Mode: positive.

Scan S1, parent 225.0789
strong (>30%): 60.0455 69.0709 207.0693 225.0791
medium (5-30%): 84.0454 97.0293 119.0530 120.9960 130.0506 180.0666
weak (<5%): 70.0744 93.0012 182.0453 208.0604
Fragments with one fitting formula: 84.0454 C4H6NO+, 69.0709 C5H9+. No confident formula. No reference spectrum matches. tR 10.3 min.

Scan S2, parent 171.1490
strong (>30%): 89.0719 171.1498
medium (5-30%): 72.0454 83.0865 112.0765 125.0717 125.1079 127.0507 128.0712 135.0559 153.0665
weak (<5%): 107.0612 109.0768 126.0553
Fragments with one fitting formula: 125.1079 C7H13N2+, 112.0765 C6H10NO+, 89.0719 C3H9N2O+, 83.0865 C6H11+, 72.0454 C3H6NO+. No confident formula. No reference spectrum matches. tR 10.2 min.

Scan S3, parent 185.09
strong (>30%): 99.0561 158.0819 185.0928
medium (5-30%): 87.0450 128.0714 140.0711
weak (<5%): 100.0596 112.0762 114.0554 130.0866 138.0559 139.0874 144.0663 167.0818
Fragments with one fitting formula: 87.0450 C4H7O2+. No confident formula. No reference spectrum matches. tR 10.3 min.

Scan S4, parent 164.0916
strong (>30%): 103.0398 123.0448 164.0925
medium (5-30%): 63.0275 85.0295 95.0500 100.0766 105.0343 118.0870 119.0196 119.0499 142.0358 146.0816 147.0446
Fragments with one fitting formula: 146.0816 C6H12NO3+, 118.0870 C5H12NO2+, 103.0398 C4H7O3+, 100.0766 C5H10NO+. No confident formula. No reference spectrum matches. tR 10.3 min.

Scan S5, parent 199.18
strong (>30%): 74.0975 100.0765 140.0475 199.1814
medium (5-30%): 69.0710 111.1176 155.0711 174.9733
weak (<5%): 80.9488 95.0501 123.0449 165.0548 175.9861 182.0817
Fragments with one fitting formula: 111.1176 C8H15+, 100.0765 C5H10NO+, 74.0975 C4H12N+, 69.0710 C5H9+. No confident formula. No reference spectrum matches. tR 10.3 min.

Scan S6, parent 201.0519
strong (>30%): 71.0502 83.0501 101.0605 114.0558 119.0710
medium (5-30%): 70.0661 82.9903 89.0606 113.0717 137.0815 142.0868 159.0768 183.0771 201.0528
Fragments with one fitting formula: 119.0710 C5H11O3+, 114.0558 C5H8NO2+, 113.0717 C5H9N2O+, 101.0605 C5H9O2+, 89.0606 C4H9O2+, 83.0501 C5H7O+, 71.0502 C4H7O+, 70.0661 C4H8N+. Commonly read as 89.0606 (polyethylene glycol unit), 70.0661 (proline immonium), though other structures fit. No confident formula. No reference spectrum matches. tR 10.3 min.

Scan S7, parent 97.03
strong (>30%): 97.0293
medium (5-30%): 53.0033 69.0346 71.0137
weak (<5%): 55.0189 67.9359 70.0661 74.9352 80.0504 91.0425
Fragments with one fitting formula: 71.0137 C3H3O2+, 69.0346 C4H5O+. No confident formula. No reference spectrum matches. tR 10.3 min.

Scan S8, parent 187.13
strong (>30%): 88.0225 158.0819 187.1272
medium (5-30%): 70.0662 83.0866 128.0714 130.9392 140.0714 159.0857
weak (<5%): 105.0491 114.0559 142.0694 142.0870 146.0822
No confident formula. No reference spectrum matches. tR 10.4 min.

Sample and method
Organism: Mycobacterium_sp
Instrument: Q Exactive
Preparation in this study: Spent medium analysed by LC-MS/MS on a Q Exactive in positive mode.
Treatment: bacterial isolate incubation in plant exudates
Material: spent medium
Method: Q Exactive, positive mode, LC-MS/MS
Strain: URHB0044
Study: Avena isolates exudates uptake
Repository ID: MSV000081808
